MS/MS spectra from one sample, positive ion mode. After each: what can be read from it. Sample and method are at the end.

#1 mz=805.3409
70.0591 6
84.0767 14
115.0834 6
129.0986 100
185.0921 5
204.0847 6
209.0893 7
213.0866 29
226.1176 31 C10H16N3O3+
227.1024 5
244.1289 45
245.1314 5
336.1270 7
344.1288 18
355.1314 5
355.1625 16
356.1650 5
373.1731 18
373.2098 6
374.1816 7
415.1665 6
433.1753 45
434.1782 13
435.1677 5
456.2117 5
470.2213 11
472.2273 5
561.2692 10
585.2511 11
586.2550 6
587.2512 9
640.2895 9
676.2772 5
716.2900 10 C29H46N7O12S+ loss of C3H7NO2
802.4025 5
805.3397 97 C32H53N8O14S+ (precursor)
ID: Tentative composition C32H53N8O14S+. (p = 0.58). Eluted at 177 s.

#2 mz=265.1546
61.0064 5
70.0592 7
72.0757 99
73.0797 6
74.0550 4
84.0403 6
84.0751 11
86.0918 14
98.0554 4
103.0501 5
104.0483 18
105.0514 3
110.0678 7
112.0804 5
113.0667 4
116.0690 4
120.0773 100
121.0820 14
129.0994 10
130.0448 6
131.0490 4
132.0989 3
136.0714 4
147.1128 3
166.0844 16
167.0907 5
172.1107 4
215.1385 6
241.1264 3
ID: Likely formula C14H20N2O3 ([M+H]+, ion C14H21N2O3+). Some main peaks are unassigned, so the spectrum may be mixed. Eluted at 179 s.

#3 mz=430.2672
70.0602 19
72.0765 23
84.0388 19
84.0773 27
86.0918 100
101.0657 14
102.0498 15
110.0658 21
116.0673 14
118.0825 24
120.0777 12
129.1000 58
131.1149 56
136.0743 22
137.0775 10
147.1100 11
154.0972 12 C7H12N3O+
155.0796 17
157.0995 12 C12H13+
166.0831 15
172.1082 14 C7H14N3O2+
173.0895 17
182.0922 18 C8H12N3O2+
183.1109 15
189.1204 18
200.0965 11
201.0879 17 C8H13N2O4+
208.0932 13 C6H14N3O5+
225.1243 12 C11H17N2O3+
229.1189 15 C10H17N2O4+
229.1525 16
230.1478 13 C10H20N3O3+
242.1502 46 C11H20N3O3+
243.1509 13
299.1726 22
300.1693 10 C17H22N3O2+
ID: Tentative composition C19H36N5O6+. (p = 0.58). Eluted at 180 s.

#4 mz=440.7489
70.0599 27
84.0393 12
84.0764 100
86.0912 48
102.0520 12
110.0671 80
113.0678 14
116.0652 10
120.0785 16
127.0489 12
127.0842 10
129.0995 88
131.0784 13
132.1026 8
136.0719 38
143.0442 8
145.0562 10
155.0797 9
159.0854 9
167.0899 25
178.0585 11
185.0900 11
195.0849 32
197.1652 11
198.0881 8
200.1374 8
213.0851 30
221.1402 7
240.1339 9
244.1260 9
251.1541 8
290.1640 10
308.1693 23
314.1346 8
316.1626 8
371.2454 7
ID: Fragments with one fitting formula: 143.0442 C5H7N2O3+, 132.1026 C6H14NO2+. No confident formula. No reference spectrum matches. Eluted at 183 s.

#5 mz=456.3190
70.0600 15
72.0754 4
84.0394 3
84.0759 22
86.0913 15
87.0498 5
110.0681 20
116.0679 5
120.0771 9
127.0814 4
129.0652 3
129.0997 45
130.1020 3
136.0746 22
137.0751 6
141.0983 3
143.1145 3
155.0786 4
155.1151 3
156.0738 5
166.0838 4
167.0847 4 C13H11+
182.0824 3
183.1467 8
184.1511 3
197.1253 5 C5H17N4O4+
199.1770 3
201.1210 5
215.1409 7
228.1728 7 C16H22N+
229.1540 100 C11H21N2O3+
230.1584 14
240.1372 4 C16H18NO+
245.1140 3
253.1181 4
456.3148 3 C22H42N5O5+ (precursor)
ID: Tentative composition C22H42N5O5+. (p = 0.68). Eluted at 184 s.
Structure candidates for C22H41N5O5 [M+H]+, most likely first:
- 0.05 CC(C)CC(NC(=O)C1CCCN1C(=O)C(NC(=O)C(N)CCCCN)C(C)C)C(=O)O (in silico)
- 0.05 CCC(C)C(NC(=O)C1CCCN1C(=O)C(NC(=O)C(N)CCCCN)C(C)C)C(=O)O (in silico)
- 0.90 none of these

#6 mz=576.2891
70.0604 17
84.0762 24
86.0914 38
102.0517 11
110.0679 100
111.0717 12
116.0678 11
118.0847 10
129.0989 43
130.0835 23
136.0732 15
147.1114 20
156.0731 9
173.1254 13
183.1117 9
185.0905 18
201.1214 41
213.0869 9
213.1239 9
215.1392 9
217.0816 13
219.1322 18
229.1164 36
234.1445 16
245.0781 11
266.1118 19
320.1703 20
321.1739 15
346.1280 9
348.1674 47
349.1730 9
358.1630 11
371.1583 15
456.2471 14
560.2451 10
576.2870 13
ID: Fragments with one fitting formula: 147.1114 C6H15N2O2+, 118.0847 C5H12NO2+. No confident formula. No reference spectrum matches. Eluted at 186 s.

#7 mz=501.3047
70.0604 12
84.0400 19
84.0768 8
86.0923 40
101.0666 30
110.0684 13
118.0830 18
129.0996 15
136.0738 8
154.0970 8 C7H12N3O+
155.0796 13
157.1317 31
172.1066 6 C7H14N3O2+
181.0966 7 C9H13N2O2+
182.0894 8
183.0731 7
185.1272 19 C9H17N2O2+
185.1630 46
186.1680 8
187.1064 100 C8H15N2O3+
188.1091 11
189.1216 10
197.1259 7
199.1063 7 C9H15N2O3+
200.1018 15 C8H14N3O3+
213.1598 31 C11H21N2O2+
215.1399 8
242.1506 11
280.1624 8
288.1545 15 C12H22N3O5+
299.1728 24
300.1656 7 C12H22N5O4+
313.1891 16 C19H25N2O2+
314.2068 7 C15H28N3O4+
446.2379 9
474.2312 12
ID: Tentative composition C22H41N6O7+. This spectrum alone may not be enough to confirm it. (p = 0.54). Eluted at 187 s.

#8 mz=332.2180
70.0620 11
72.0769 15
74.0575 6
84.0399 15
84.0755 25
86.0917 53
87.0940 7
91.0518 6
101.0661 16
102.0516 12
110.0680 21
112.0806 8
119.0448 6 C3H7N2O3+
120.0782 24
126.0902 9 C7H12NO+
128.1043 19
129.1008 41
130.0621 6
132.0984 7
136.0727 15
142.1218 16 C8H16NO+
143.1156 8
154.0865 9 C8H12NO2+
155.1160 11
157.0575 6
173.1275 100 C8H17N2O2+
174.1291 13
175.1173 9
186.1239 8 C8H16N3O2+
187.1426 88 C9H19N2O2+
188.1462 24
197.1250 6
201.1229 6
227.1130 6
231.1702 11 C11H23N2O3+
254.1544 6
ID: Tentative composition C15H30N3O5+. A better scan would help confirm this. (p = 0.80). Eluted at 188 s.
Structure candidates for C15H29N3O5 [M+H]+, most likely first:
- 0.15 Ser-Ile-Ile, CCC(C)C(NC(=O)C(NC(=O)C(N)CO)C(C)CC)C(=O)O
- 0.12 Thr-Val-Ile, CCC(C)C(NC(=O)C(NC(=O)C(N)C(C)O)C(C)C)C(=O)O
- 0.06 Ser-Leu-Ile, CCC(C)C(NC(=O)C(CC(C)C)NC(=O)C(N)CO)C(=O)O
- 0.04 Thr-Val-Leu, CC(C)CC(NC(=O)C(NC(=O)C(N)C(C)O)C(C)C)C(=O)O
- 0.04 Ser-Ile-Leu, CCC(C)C(NC(=O)C(N)CO)C(=O)NC(CC(C)C)C(=O)O
- 0.59 none of these

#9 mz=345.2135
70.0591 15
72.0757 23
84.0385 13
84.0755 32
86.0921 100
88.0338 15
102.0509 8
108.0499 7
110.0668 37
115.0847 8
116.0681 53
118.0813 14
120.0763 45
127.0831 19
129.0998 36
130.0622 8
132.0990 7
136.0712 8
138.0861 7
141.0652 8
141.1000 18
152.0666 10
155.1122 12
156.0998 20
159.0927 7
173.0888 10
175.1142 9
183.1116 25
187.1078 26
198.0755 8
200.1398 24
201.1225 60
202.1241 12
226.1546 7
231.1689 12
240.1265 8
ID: Ion formula C15H29N4O5+; adduct and structure open. A better scan would help confirm this. Eluted at 188 s.

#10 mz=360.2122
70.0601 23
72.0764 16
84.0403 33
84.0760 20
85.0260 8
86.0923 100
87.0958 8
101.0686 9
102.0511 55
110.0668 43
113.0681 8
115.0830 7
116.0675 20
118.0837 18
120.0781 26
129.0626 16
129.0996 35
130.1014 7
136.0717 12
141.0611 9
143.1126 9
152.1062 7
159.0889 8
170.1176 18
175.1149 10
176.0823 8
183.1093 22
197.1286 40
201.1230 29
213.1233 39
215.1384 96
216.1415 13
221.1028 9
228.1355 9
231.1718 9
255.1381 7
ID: Ion formula C16H30N3O6+; adduct and structure open. A better scan would help confirm this. Eluted at 189 s.

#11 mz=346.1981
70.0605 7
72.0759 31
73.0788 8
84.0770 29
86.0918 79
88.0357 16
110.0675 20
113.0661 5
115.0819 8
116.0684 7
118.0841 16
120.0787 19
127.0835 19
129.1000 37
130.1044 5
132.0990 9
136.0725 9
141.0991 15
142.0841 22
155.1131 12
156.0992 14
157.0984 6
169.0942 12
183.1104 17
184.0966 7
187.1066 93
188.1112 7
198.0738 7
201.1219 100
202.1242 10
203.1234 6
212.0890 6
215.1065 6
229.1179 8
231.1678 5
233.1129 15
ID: Ion formula C15H28N3O6+; adduct and structure open. A better scan would help confirm this. Eluted at 192 s.

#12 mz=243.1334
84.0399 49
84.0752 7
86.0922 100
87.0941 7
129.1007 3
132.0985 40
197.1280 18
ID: Tentative composition C11H19N2O4+. A better scan would help confirm this. Some main peaks are unassigned, so the spectrum may be mixed. Eluted at 193 s.

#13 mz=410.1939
70.0597 7
72.0760 4
84.0399 9
84.0763 11
86.0918 32
100.0350 3
101.0682 4
104.0498 4 C7H6N+
110.0670 11
112.0825 3
113.1050 4
116.0675 5
120.0782 9
123.0407 4 C2H7N2O4+
127.0824 3
129.0986 18
136.0731 25
141.0989 12
143.1179 3
156.1013 13 C8H14NO2+
157.1042 3
158.0967 8 C11H12N+
165.0537 10 C9H9O3+
182.0813 13 C9H12NO3+
183.0794 3
183.1110 9 C9H15N2O2+
184.0973 8 C9H14NO3+
201.1220 100
202.1243 14
203.1185 6 C12H15N2O+
215.1376 4
358.1824 6
386.1787 11
ID: [M+H]+ of C19H27N3O7; a weak lead is Asp-Ile-Tyr, CCC(C)C(NC(=O)C(N)CC(=O)O)C(=O)NC(Cc1ccc(O)cc1)C(=O)O or something close to it. Likely class: Polypeptides. (p = 0.52). Eluted at 194 s.
Structure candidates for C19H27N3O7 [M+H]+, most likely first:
- 0.32 Asp-Ile-Tyr, CCC(C)C(NC(=O)C(N)CC(=O)O)C(=O)NC(Cc1ccc(O)cc1)C(=O)O
- 0.08 Asp-Leu-Tyr, CC(C)CC(NC(=O)C(N)CC(=O)O)C(=O)NC(Cc1ccc(O)cc1)C(=O)O
- 0.60 none of these

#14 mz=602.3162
70.0592 24
84.0418 15
84.0762 15
86.0919 100
101.0673 40
102.0515 20
110.0684 29
118.0847 20
120.0789 20
129.0997 29
132.0984 18
143.1157 17
157.0943 26
159.1092 15
187.1074 24 C8H15N2O3+
195.0767 13 C9H11N2O3+
200.1376 20
201.1214 25
205.1004 30 C16H13+
212.1041 15
215.1384 25
228.1324 49
229.1198 30
230.1134 14
240.1023 19 C15H14NO2+
241.0801 13 C10H13N2O5+
242.1482 26 C11H20N3O3+
243.1366 25
244.0953 13
245.1601 18 C10H21N4O3+
258.1093 27
294.1469 17
356.1960 37
357.1767 37
358.1614 14 C15H24N3O7+
440.2227 15
ID: Ion formula C25H44N7O10+; adduct and structure open. A better scan would help confirm this. (p = 0.92). Eluted at 194 s.

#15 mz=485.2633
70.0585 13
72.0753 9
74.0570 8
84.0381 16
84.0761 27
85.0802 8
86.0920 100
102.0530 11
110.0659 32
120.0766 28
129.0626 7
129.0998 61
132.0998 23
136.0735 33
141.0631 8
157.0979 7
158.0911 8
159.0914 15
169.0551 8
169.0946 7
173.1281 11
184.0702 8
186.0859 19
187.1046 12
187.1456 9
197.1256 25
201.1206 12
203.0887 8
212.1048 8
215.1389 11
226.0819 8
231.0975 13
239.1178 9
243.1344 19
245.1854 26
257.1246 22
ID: Tentative composition C22H37N4O8+. A better scan would help confirm this. Eluted at 198 s.

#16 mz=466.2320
70.0602 20
72.0762 16
84.0764 22
86.0926 23
87.0506 9
102.0519 8
104.0493 9 C7H6N+
110.0671 51
112.0831 8
115.0478 12
116.0694 8 C5H10NO2+
120.0780 100
121.0826 14
129.0623 8
129.0985 32
136.0729 46
155.0820 9 C7H11N2O2+
157.0593 22
159.1099 13
166.0818 12 C4H12N3O4+
167.0447 7 C7H7N2O3+
174.0858 30 C6H12N3O3+
184.0697 18 C7H10N3O3+
187.1031 9
202.0803 18 C7H12N3O4+
207.1120 30 C11H15N2O2+
215.1399 23
217.0946 9
228.1353 9
235.1144 8
265.1529 14 C14H21N2O3+
272.1069 8 C19H14NO+
277.1156 8
287.0977 8 C10H15N4O6+
349.1497 8 C16H21N4O5+
454.2483 8
ID: Likely formula C21H31N5O7 ([M+H]+, ion C21H32N5O7+). A better scan would help confirm this. (p = 0.79). Eluted at 201 s.
Structure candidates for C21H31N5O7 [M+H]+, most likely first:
- 0.11 CC(C)C(NC(=O)C(Cc1ccccc1)NC(=O)C(CO)NC(=O)C(N)CC(N)=O)C(=O)O (in silico)
- 0.89 none of these

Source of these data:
Organism: Homo sapiens
Mass spectrometer: maXis
Study design: Longitudinal sputum samples from six adults with cystic fibrosis were collected over about a year through stable periods, exacerbations and antibiotic treatment. The study examines how the microbiome and metabolome change over time and across disease states.
Clinical group: cystic fibrosis
Method: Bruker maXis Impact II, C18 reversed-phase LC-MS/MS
Extract: ethyl acetate and methanol
Material: sputum
Study: Longitudinal CF Sputum Samples
